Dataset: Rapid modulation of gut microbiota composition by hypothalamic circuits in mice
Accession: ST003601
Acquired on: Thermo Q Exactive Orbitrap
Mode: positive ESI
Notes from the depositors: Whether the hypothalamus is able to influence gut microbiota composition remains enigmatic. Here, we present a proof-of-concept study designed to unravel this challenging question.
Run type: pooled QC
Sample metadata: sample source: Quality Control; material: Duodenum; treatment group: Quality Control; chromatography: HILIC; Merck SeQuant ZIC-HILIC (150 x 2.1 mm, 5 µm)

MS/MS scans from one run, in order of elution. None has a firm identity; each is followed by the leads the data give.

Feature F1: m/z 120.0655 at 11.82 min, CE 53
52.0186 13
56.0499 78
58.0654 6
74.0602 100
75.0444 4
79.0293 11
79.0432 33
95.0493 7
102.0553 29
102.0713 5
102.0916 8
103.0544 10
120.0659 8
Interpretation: Tentatively threonine, CC(O)C(N)C(=O)O (C4H9NO3, [M+H]+). Class: Carboxylic acids and derivatives. Confidence 0.65. The spectrum may be mixed.
Assigned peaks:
- 120.0659: C4H10NO3+ (precursor)
- 102.0553: C4H8NO2+ (loss of H2O)
- 75.0444: C3H7O2+ (loss of CH3NO)
- 74.0602: C3H8NO+ (loss of CH2O2)
- 58.0654: C3H8N+ (loss of CH2O3)
- 56.0499: C3H6N+ (loss of CH2O2 + H2O)
- 52.0186: C3H2N+ (loss of CH8O3)
Structure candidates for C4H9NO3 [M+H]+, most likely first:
- threonine, CC(O)C(N)C(=O)O 0.65
- 3-amino-3-hydroxy-2-methylpropanoic acid, CC(C(=O)O)C(N)O 0.06
- other 0.29

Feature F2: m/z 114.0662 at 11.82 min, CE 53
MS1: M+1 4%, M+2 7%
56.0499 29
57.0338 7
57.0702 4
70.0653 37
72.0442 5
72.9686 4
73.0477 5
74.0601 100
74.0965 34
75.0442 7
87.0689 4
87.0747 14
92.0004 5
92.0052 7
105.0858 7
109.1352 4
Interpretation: Composition C4H8N3O+; not identified further. A better scan would help confirm this. Confidence 0.97.
Assigned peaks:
- 74.0601: C3H8NO+ (loss of CN2)
- 72.0442: C3H6NO+ (loss of CH2N2)
- 57.0338: C3H5O+ (loss of CH3N3)
- 56.0499: C3H6N+ (loss of CH2N2O)

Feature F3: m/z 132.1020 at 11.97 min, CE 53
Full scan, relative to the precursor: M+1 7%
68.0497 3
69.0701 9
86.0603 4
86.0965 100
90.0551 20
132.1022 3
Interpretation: [M+H]+ of C6H13NO2; a weak lead is Leucine, CC(C)CC(N)C(=O)O or something close to it. Class: Carboxylic acids and derivatives. Confidence 0.55.
Assigned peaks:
- 132.1022: C6H14NO2+ (precursor)
- 90.0551: C3H8NO2+ (loss of C3H6)
- 86.0965: C5H12N+ (loss of CH2O2)
- 69.0701: C5H9+ (loss of CH5NO2)
Structure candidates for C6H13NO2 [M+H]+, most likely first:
- Leucine, CC(C)CC(N)C(=O)O 0.55
- Isoleucine, CCC(C)C(N)C(=O)O 0.06
- other 0.39

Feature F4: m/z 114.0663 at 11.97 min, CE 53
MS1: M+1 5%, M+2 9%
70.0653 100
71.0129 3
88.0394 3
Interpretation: Composition C4H8N3O+; not identified further.

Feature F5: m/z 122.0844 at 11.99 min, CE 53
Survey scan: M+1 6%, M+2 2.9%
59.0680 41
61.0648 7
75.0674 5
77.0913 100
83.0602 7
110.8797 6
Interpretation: Fragments with one fitting formula: 83.0602 C4H7N2+. No formula scored well. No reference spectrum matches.

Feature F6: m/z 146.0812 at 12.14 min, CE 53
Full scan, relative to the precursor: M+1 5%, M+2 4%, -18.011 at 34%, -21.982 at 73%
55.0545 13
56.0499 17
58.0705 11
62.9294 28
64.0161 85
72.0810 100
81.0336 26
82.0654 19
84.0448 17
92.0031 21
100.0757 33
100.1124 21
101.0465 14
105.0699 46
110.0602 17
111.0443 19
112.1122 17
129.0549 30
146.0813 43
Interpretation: Likely formula C6H11NO3 ([M+H]+, ion C6H12NO3+). Confidence 0.76.
Assigned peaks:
- 146.0813: C6H12NO3+ (precursor)
- 129.0549: C6H9O3+ (loss of NH3)
- 111.0443: C6H7O2+ (loss of H2O + NH3)
- 110.0602: C6H8NO+ (loss of 2 H2O)
- 100.0757: C5H10NO+ (loss of CH2O2)
- 84.0448: C4H6NO+ (loss of C2H6O2)
- 82.0654: C5H8N+ (loss of CH2O2 + H2O)
- 81.0336: C5H5O+ (loss of CH7NO2)
- 72.0810: C4H10N+ (loss of C2H2O3)
- 56.0499: C3H6N+ (loss of C3H6O3)
- 55.0545: C4H7+ (loss of C2H5NO3)
Structure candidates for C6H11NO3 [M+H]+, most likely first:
- 2-amino-5-hydroxyhex-5-enoic acid, C=C(O)CCC(N)C(=O)O 0.05
- 2-amino-3-(hydroxymethyl)pent-3-enoic acid, CC=C(CO)C(N)C(=O)O 0.04
- 6-amino-2-oxohexanoic acid, NCCCCC(=O)C(=O)O 0.04
- 3-amino-4-methyl-2-oxopentanoic acid, CC(C)C(N)C(=O)C(=O)O 0.03
- other 0.84

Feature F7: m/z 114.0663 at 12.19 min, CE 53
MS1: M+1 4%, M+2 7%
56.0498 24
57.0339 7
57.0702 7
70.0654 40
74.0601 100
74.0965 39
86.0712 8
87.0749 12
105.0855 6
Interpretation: Composition C4H8N3O+; not identified further. A better scan would help confirm this. Confidence 0.96.
Assigned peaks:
- 86.0712: C3H8N3+ (loss of CO)
- 74.0601: C3H8NO+ (loss of CN2)
- 57.0339: C3H5O+ (loss of CH3N3)
- 56.0498: C3H6N+ (loss of CH2N2O)

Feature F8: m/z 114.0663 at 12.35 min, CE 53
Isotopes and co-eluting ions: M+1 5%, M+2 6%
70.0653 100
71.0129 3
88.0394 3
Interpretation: Composition C4H8N3O+; not identified further.

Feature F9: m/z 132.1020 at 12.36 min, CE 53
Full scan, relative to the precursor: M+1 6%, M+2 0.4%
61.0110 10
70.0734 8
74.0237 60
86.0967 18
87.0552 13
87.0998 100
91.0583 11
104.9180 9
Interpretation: Likely formula C6H13NO2 ([M+H]+, ion C6H14NO2+). Much of the strong signal is not assigned to this ion.

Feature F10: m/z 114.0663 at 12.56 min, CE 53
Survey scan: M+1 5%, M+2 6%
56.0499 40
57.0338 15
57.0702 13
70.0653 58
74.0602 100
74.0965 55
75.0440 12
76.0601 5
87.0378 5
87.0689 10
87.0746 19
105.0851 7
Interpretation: Composition C4H8N3O+; not identified further. A better scan would help confirm this.

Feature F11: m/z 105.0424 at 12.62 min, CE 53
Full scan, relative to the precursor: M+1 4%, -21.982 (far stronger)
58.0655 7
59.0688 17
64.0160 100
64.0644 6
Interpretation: Best ion formula, uncertain: C4H6N2Na+. This ion alone may not settle the call. Confidence 0.89.
Assigned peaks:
- 64.0160: C2H3NNa+ (loss of C2H3N)

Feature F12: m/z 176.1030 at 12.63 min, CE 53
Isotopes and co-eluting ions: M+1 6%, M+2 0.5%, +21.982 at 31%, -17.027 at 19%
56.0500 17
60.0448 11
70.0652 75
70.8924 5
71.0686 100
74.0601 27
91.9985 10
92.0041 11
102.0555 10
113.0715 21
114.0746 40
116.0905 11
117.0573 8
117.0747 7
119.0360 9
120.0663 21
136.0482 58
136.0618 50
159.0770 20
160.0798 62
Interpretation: Composition C6H14N3O3+; not identified further. Much of the strong signal is not assigned to this ion.

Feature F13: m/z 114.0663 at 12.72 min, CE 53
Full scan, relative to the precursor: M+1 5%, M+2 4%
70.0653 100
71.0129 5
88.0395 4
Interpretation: Likely formula C4H7N3O ([M+H]+, ion C4H8N3O+).

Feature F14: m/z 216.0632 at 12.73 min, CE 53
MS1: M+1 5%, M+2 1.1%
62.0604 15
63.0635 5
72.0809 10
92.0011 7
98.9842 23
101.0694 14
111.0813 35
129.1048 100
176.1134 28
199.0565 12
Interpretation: Best ion formula, uncertain: C5H15NO6P+. Much of the strong signal is not assigned to this ion.

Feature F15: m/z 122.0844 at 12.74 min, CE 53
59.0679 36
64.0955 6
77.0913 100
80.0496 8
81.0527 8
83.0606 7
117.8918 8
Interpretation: Fragments with one fitting formula: 83.0606 C4H7N2+, 80.0496 C5H6N+. No formula scored well. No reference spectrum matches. The spectrum may be mixed.

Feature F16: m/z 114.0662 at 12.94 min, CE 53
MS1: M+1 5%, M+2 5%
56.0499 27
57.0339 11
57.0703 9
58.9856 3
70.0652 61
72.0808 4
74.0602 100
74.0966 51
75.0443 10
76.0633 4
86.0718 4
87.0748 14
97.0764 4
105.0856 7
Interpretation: Best ion formula, uncertain: C4H8N3O+. A better scan would help confirm this. Confidence 0.90.
Assigned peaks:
- 86.0718: C3H8N3+ (loss of CO)
- 74.0602: C3H8NO+ (loss of CN2)
- 57.0339: C3H5O+ (loss of CH3N3)
- 56.0499: C3H6N+ (loss of CH2N2O)

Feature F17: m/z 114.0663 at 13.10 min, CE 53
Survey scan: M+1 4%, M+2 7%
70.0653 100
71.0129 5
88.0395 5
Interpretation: Likely formula C4H7N3O ([M+H]+, ion C4H8N3O+).

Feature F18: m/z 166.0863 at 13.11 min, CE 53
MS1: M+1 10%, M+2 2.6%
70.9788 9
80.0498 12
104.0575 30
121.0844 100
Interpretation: Best ion formula, uncertain: C9H12NO2+. Much of the strong signal is not assigned to this ion.

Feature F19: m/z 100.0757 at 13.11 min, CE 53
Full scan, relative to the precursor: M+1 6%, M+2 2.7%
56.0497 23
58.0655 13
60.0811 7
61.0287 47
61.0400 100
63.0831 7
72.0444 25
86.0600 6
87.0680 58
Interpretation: Composition C5H10NO+; not identified further. Much of the strong signal is not assigned to this ion.
